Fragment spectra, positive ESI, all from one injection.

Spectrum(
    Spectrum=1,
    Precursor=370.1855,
    data=[(81.0701, 8, "C6H9+"), (84.0446, 77), (85.0108, 4), (85.0649, 7, "C5H9O+"), (94.0652, 18), (109.0649, 10, "C7H9O+"), (111.0263, 7), (116.0165, 5), (118.0322, 5), (127.0754, 13, "C7H11O2+"), (128.0529, 100), (184.0792, 11), (310.1472, 7), (335.1486, 3)]
)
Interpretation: Best ion formula, uncertain: C18H28NO7+. This scan alone may not settle the call. Elutes at 350 s.

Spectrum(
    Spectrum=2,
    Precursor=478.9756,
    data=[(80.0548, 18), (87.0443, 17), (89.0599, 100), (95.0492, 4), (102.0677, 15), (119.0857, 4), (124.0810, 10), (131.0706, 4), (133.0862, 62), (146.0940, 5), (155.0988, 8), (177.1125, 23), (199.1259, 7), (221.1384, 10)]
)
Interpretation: Small ions: 133.0862 C6H13O3+, 89.0599 C4H9O2+, 87.0443 C4H7O2+. Formula: undetermined. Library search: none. Elutes at 357 s.

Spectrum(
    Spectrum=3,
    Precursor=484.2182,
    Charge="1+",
    data=[(325.1436, 32, "C20H21O4+"), (339.1598, 29, "C21H23O4+"), (343.1544, 31, "C20H23O5+"), (353.1383, 28, "C21H21O5+"), (357.1696, 31, "C21H25O5+"), (371.1495, 46, "C21H23O6+"), (385.1653, 54, "C22H25O6+"), (389.1607, 31, "C21H25O7+"), (403.1784, 62), (413.1554, 35), (417.1577, 31), (421.1931, 34), (431.1686, 81), (449.1837, 100)]
)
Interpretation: C23H34NO10+; most likely C23H30O10 as [M+NH4]+. No structure assigned. Elutes at 333 s.

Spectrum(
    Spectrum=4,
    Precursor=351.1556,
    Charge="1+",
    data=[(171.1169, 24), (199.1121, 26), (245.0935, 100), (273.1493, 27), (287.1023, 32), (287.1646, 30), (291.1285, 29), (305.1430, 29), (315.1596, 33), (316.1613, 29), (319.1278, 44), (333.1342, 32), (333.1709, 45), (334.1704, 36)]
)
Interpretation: Small ions: 171.1169 C13H15+. Formula: undetermined. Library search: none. Elutes at 361 s.

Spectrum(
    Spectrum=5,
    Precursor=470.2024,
    data=[(311.1276, 33, "C19H19O4+"), (329.1380, 34, "C19H21O5+"), (343.1545, 37, "C20H23O5+"), (357.1333, 44, "C20H21O6+"), (371.1487, 43, "C21H23O6+"), (371.1865, 37), (375.1435, 45, "C20H23O7+"), (389.1595, 68, "C21H25O7+"), (403.1339, 39), (407.1720, 46), (417.1534, 73), (417.1950, 39), (435.1606, 100), (453.1740, 50)]
)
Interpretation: Composition C22H32NO10+; not identified further. Elutes at 338 s.

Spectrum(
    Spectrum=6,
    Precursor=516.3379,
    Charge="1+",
    data=[(85.0650, 18, "C5H9O+"), (87.0442, 54, "C4H7O2+"), (89.0598, 100, "C4H9O2+"), (103.0391, 10, "C4H7O3+"), (117.0911, 7, "C6H13O2+"), (129.0911, 28, "C7H13O2+"), (131.0704, 4, "C6H11O3+"), (133.0860, 64, "C6H13O3+"), (141.0911, 23, "C8H13O2+"), (173.1174, 12, "C9H17O3+"), (175.0967, 3), (177.1123, 13, "C8H17O4+"), (467.2076, 3), (499.3117, 6, "C23H47O11+")]
)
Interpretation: Tentatively C=CCOCCOCCOCCOCCOCCOCCOCCOCCOCCOCCO (C23H46O11, [M+NH4]+). Likely class: Organooxygen compounds. Elutes at 326 s.
Ranked candidates for C23H46O11 [M+NH4]+: C=CCOCCOCCOCCOCCOCCOCCOCCOCCOCCOCCO, p=0.60; other, p=0.40

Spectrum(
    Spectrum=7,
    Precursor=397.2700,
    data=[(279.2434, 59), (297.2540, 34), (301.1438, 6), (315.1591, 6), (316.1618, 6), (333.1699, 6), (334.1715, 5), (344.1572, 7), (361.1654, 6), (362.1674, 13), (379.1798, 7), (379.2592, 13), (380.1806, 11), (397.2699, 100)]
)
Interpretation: Precursor loses H2O to 379.2592. Tentative formulas, best first: C21H37N2O5+, score 0.79. If right, neutral C21H36N2O5, [M+H]+. Under C21H37N2O5+: fragment formulas: 379.2592 C21H35N2O4+, 297.2540 C17H33N2O2+, 279.2434 C17H31N2O+. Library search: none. Elutes at 344 s.

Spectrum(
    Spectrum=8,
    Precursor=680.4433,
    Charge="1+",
    data=[(81.0701, 11, "C6H9+"), (87.0442, 20, "C4H7O2+"), (89.0599, 100, "C4H9O2+"), (99.0806, 22, "C6H11O+"), (107.0705, 3), (113.0962, 4), (131.0704, 4, "C6H11O3+"), (133.0861, 67, "C6H13O3+"), (143.1068, 10, "C8H15O2+"), (175.0968, 3), (177.1124, 16, "C8H17O4+"), (187.1330, 7, "C10H19O3+"), (283.1755, 3), (663.4169, 5, "C30H63O15+")]
)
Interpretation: [M+NH4]+ of C30H62O15; a weak lead is OCCOCCOCCOCCOCCOCCOCCCCOCCOCCOCCOCCOCCOCCOCCO or something close to it. Likely class: Organooxygen compounds. Elutes at 327 s.
Ranked candidates for C30H62O15 [M+NH4]+: CCOCCOCCOCCOCCOCCOCCOCCOCCOCCOCCOCCOCCOCCOCCO, p=0.30; OCCOCCOCCOCCOCCOCCOCCCCOCCOCCOCCOCCOCCOCCOCCO, p=0.17; other, p=0.53

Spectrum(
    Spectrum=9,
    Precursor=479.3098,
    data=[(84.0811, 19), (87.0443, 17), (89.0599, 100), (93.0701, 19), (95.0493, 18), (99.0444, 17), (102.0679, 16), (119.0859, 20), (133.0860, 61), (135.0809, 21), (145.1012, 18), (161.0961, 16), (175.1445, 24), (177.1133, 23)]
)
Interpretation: Small ions: 145.1012 C11H13+, 135.0809 C9H11O+, 133.0860 C6H13O3+, 119.0859 C9H11+, 99.0444 C5H7O2+, 95.0493 C6H7O+, 93.0701 C7H9+, 89.0599 C4H9O2+, 87.0443 C4H7O2+, 84.0811 C5H10N+. Formula: undetermined. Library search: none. Elutes at 358 s.

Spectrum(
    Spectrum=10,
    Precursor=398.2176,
    data=[(271.1330, 28, "C17H19O3+"), (289.1435, 25, "C17H21O4+"), (299.1280, 25, "C18H19O4+"), (299.1641, 26, "C19H23O3+"), (303.1230, 31, "C17H19O5+"), (317.1385, 49, "C18H21O5+"), (317.1751, 33, "C19H25O4+"), (335.1490, 48, "C18H23O6+"), (345.1326, 41), (345.1705, 47, "C20H25O5+"), (349.1285, 26), (363.1435, 100), (363.1817, 51), (381.1541, 62)]
)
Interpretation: C20H32NO7+; most likely C20H28O7 as [M+NH4]+. No structure assigned. Elutes at 350 s.

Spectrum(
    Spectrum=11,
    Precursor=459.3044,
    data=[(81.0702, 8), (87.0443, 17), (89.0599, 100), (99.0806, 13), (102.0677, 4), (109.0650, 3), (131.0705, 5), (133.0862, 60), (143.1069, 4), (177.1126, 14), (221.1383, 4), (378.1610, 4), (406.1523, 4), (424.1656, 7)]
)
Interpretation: Small ions: 133.0862 C6H13O3+, 99.0806 C6H11O+, 89.0599 C4H9O2+, 87.0443 C4H7O2+, 81.0702 C6H9+. Formula: undetermined. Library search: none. Elutes at 354 s.

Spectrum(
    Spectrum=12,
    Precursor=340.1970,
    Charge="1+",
    data=[(117.0548, 100, "C5H9O3+"), (131.0704, 14, "C6H11O3+"), (145.0861, 9, "C7H13O3+"), (217.1227, 5), (231.1383, 6), (245.1178, 4), (259.1336, 9), (277.1438, 11), (287.1285, 6), (287.1647, 5), (305.1391, 18), (305.1753, 9), (323.1498, 20), (323.1852, 4)]
)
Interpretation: C14H30NO8+; most likely C14H26O8 as [M+NH4]+. No structure assigned. Elutes at 362 s.
Ranked candidates for C14H26O8 [M+NH4]+: COC(=O)CCOCCOCCOCCOCCC(=O)OC, p=0.12; CCOC(=O)COCCOCCOCCOCC(=O)OCC, p=0.12; COC(=O)CCOCCOCCOCCOCCOC(C)=O, p=0.04; other, p=0.72

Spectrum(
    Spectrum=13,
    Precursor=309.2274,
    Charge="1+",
    data=[(117.0548, 20, "C5H9O3+"), (117.0911, 100, "C6H13O2+"), (161.0964, 8, "C11H13O+"), (175.1332, 21, "C9H19O3+"), (189.0911, 10), (203.1066, 13), (217.1224, 10), (231.1012, 12), (245.1170, 13), (263.1272, 12), (273.1131, 10), (277.1461, 9), (291.1245, 17), (291.1609, 9)]
)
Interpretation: Best ion formula, uncertain: C15H33O6+. Elutes at 320 s.
Ranked candidates for C15H32O6 [M+H]+: PPG (5), CC(O)COC(C)COC(C)COC(C)COC(C)CO, p=0.15; CC(O)COCC(C)OC(C)COCC(C)OC(C)CO, p=0.03; other, p=0.82

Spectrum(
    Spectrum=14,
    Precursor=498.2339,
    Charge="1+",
    data=[(95.0493, 35, "C6H7O+"), (109.0649, 35, "C7H9O+"), (325.1435, 34), (339.1595, 42, "C21H23O4+"), (357.1714, 35), (385.1685, 40), (399.1823, 49), (417.1434, 48), (417.2001, 56, "C19H31NO9+•"), (427.1758, 45, "C24H27O7+"), (445.1912, 100), (463.1545, 50), (463.2079, 76), (481.2086, 33, "C24H33O10+")]
)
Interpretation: Composition C24H36NO10+; not identified further. Elutes at 341 s.

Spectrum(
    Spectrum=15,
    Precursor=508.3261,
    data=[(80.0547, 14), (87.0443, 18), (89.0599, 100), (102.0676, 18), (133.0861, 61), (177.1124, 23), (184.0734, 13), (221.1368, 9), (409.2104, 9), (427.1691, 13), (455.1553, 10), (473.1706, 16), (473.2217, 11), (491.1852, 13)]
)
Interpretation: Small ions: 133.0861 C6H13O3+, 89.0599 C4H9O2+, 87.0443 C4H7O2+. Formula: undetermined. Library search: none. Elutes at 362 s.

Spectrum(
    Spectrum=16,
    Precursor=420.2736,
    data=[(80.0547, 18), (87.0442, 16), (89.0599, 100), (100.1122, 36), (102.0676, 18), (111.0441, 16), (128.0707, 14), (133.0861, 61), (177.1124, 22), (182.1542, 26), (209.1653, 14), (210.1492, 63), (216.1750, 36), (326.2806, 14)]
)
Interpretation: Small ions: 133.0861 C6H13O3+, 128.0707 C6H10NO2+, 111.0441 C6H7O2+, 100.1122 C6H14N+, 89.0599 C4H9O2+, 87.0442 C4H7O2+. Tentative formulas, best first: C24H38NO5+, score 0.14. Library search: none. Elutes at 344 s.

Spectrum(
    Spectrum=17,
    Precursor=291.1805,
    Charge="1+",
    data=[(79.0545, 17, "C6H7+"), (85.0286, 23, "C4H5O2+"), (93.0700, 25, "C7H9+"), (97.0649, 22, "C6H9O+"), (101.0598, 17, "C5H9O2+"), (105.0700, 15, "C8H9+"), (107.0856, 100, "C8H11+"), (113.0598, 25, "C6H9O2+"), (121.1013, 46, "C9H13+"), (129.0547, 15, "C6H9O3+"), (139.1119, 62, "C9H15O+"), (149.0963, 90, "C10H13O+"), (159.0655, 28, "C7H11O4+"), (167.1069, 88)]
)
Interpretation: C14H27O6+; most likely C14H26O6 as [M+H]+. No structure assigned. Elutes at 332 s.

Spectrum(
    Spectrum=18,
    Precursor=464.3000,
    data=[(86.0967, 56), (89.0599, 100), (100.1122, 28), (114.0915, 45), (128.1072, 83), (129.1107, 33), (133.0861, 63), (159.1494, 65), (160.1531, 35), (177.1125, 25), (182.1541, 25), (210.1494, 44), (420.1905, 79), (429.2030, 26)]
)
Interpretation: Small ions: 159.1494 C8H19N2O+, 133.0861 C6H13O3+, 128.1072 C7H14NO+, 114.0915 C6H12NO+, 100.1122 C6H14N+, 89.0599 C4H9O2+, 86.0967 C5H12N+. Formula: undetermined. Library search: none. Elutes at 355 s.

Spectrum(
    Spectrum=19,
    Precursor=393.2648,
    data=[(81.0701, 10, "C6H9+"), (87.0442, 15, "C4H7O2+"), (89.0599, 100), (99.0806, 16, "C6H11O+"), (133.0861, 62), (143.1070, 7, "C8H15O2+"), (177.1124, 12), (187.1331, 5, "C10H19O3+"), (195.1213, 4), (239.1478, 4), (283.1737, 4), (329.1388, 4), (375.1446, 5), (375.1832, 4)]
)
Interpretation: Best ion formula, uncertain: C23H37O5+. Elutes at 339 s.

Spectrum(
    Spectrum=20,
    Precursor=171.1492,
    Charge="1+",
    data=[(83.0857, 12, "C6H11+"), (89.0710, 79, "C3H9N2O+"), (171.1492, 100, "C9H19N2O+ (precursor)")]
)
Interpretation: C9H19N2O+; most likely C9H18N2O as [M+H]+. No structure assigned. Elutes at 328 s.
Ranked candidates for C9H18N2O [M+H]+: 2-amino-N-cyclohexylpropanamide, CC(N)C(=O)NC1CCCCC1, p=0.08; 2-(methylamino)-N-(1-methylcyclopentyl)acetamide, CNCC(=O)NC1(C)CCCC1, p=0.04; 1-Cyclohexyl-3-ethylurea, CCNC(=O)NC1CCCCC1, p=0.04; other, p=0.84

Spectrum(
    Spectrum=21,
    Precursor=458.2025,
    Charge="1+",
    data=[(101.0599, 18, "C5H9O2+"), (103.0391, 68, "C4H7O3+"), (117.0547, 100, "C5H9O3+"), (161.0814, 12, "C7H13O4+"), (345.1362, 15), (359.1520, 17), (363.1469, 14), (377.1629, 19), (391.1379, 12), (395.1736, 13), (405.1578, 25), (422.2688, 12), (423.1654, 29, "C21H27O9+"), (440.2804, 16)]
)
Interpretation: C21H32NO10+; most likely C21H28O10 as [M+NH4]+. No structure assigned. This scan alone may not settle the call. Elutes at 325 s.

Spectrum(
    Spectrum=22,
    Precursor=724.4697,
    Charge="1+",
    data=[(81.0701, 8, "C6H9+"), (87.0442, 19, "C4H7O2+"), (89.0599, 100, "C4H9O2+"), (99.0806, 19, "C6H11O+"), (103.0755, 2), (113.0962, 3), (131.0704, 5, "C6H11O3+"), (133.0861, 71, "C6H13O3+"), (143.1069, 9, "C8H15O2+"), (175.0970, 3), (177.1124, 16, "C8H17O4+"), (187.1330, 6, "C10H19O3+"), (283.1767, 3), (707.4440, 5, "C32H67O16+")]
)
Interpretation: Best ion formula, uncertain: C32H70NO16+. Elutes at 333 s.
Ranked candidates for C32H66O16 [M+NH4]+: OCCOCCOCCOCCOCCOCCOCCOCCCCOCCOCCOCCOCCOCCOCCOCCO (in silico), p=0.11; CCOCCOCCOCCOCCOCCOCCOCCOCCOCCOCCOCCOCCOCCOCCOCCO, p=0.04; other, p=0.85

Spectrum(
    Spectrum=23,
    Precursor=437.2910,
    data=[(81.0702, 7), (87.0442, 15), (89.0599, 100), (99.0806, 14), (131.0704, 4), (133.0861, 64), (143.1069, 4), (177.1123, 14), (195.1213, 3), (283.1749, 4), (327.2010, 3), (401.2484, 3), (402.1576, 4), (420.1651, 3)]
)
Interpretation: Small ions: 133.0861 C6H13O3+, 99.0806 C6H11O+, 89.0599 C4H9O2+, 87.0442 C4H7O2+, 81.0702 C6H9+. Tentative formulas, best first: C25H41O6+, score 0.13. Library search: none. Elutes at 349 s.

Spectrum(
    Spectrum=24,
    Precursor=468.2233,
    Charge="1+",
    data=[(309.1485, 31, "C20H21O3+"), (313.1440, 31), (327.1595, 33, "C20H23O4+"), (355.1547, 41, "C21H23O5+"), (369.1702, 41, "C22H25O5+"), (373.1666, 36), (387.1811, 60, "C22H27O6+"), (397.1630, 29), (405.1533, 27), (405.1993, 36, "C18H31NO9+•"), (415.1759, 73, "C23H27O7+"), (433.1427, 39), (433.1925, 100), (451.2072, 47)]
)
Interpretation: Composition C23H34NO9+; not identified further. Elutes at 356 s.

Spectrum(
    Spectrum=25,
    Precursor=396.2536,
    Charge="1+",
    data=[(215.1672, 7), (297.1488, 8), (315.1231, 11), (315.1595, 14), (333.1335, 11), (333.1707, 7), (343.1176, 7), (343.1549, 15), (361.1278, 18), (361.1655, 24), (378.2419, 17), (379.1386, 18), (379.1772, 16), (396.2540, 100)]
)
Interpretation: Composition C25H34NO3+; not identified further. This scan alone may not settle the call. Elutes at 320 s.

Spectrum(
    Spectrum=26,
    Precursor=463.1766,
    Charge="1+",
    data=[(84.0810, 3), (86.0603, 7, "C4H8NO+"), (86.0967, 53, "C5H12N+"), (119.0857, 3), (128.1072, 100, "C7H14NO+"), (129.0700, 7, "C10H9+"), (143.0858, 14, "C11H11+"), (147.0807, 4, "C10H11O+"), (159.1495, 87, "C8H19N2O+"), (161.0962, 4, "C11H13O+"), (165.0466, 9, "C10H10Cl+"), (171.0213, 3), (189.0914, 9, "C12H13O2+"), (419.1870, 84, "C20H33Cl2N2O3+")]
)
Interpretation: Best ion formula, uncertain: C21H33Cl2N2O5+. Elutes at 357 s.

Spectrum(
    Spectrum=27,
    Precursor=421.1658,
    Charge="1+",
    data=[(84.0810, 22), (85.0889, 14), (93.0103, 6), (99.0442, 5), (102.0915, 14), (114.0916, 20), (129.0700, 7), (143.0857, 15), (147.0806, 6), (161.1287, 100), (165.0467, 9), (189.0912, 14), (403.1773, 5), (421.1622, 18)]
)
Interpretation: Small ions: 161.1287 C7H17N2O2+, 143.0857 C11H11+, 129.0700 C10H9+, 114.0916 C6H12NO+, 102.0915 C5H12NO+, 99.0442 C5H7O2+, 84.0810 C5H10N+. Formula: undetermined. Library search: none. Elutes at 354 s.

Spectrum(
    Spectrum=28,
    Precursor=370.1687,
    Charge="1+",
    data=[(81.0701, 8, "C6H9+"), (84.0446, 76, "C4H6NO+"), (85.0108, 4, "C4H5S+"), (85.0650, 7, "C5H9O+"), (94.0653, 18, "C6H8N+"), (109.0649, 10, "C7H9O+"), (111.0264, 8, "C6H7S+"), (116.0166, 5, "C4H6NOS+"), (118.0322, 5, "C4H8NOS+"), (127.0755, 13, "C7H11O2+"), (128.0529, 100, "C6H10NS+"), (184.0792, 11, "C9H14NOS+"), (310.1474, 7, "C16H24NO3S+"), (370.1686, 11, "C18H28NO5S+ (precursor)")]
)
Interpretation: C18H28NO5S+; most likely C18H27NO5S as [M+H]+. No structure assigned. Elutes at 351 s.

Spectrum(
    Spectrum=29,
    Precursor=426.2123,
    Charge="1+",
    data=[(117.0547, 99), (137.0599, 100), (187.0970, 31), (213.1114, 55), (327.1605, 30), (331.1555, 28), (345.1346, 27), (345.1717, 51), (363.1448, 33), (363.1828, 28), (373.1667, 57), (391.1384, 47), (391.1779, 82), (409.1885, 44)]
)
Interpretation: C21H32NO8+; most likely C21H28O8 as [M+NH4]+. No structure assigned. Elutes at 345 s.

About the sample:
Source given for the study: Ocean Environmental Samples
Mass spectrometer: Q Exactive
Method: Q Exactive
Data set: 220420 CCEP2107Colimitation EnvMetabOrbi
